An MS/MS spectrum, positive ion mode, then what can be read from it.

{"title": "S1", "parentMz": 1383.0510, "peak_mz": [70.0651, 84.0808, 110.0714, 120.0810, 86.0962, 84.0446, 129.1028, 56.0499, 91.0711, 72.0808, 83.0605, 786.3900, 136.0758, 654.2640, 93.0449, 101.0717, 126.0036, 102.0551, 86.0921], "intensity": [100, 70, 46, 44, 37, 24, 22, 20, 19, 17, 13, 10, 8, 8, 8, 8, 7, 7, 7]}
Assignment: Fragments with one fitting formula: 110.0714 C5H8N3+, 84.0808 C5H10N+, 70.0651 C4H8N+. No formula scored well. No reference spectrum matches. It comes off at 338 s.

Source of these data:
Organism: Mus musculus
Acquired on: Q Exactive
Material: blood serum
Extract: 70% methanol
Study: BAAT knockout mouse metabolome
Repository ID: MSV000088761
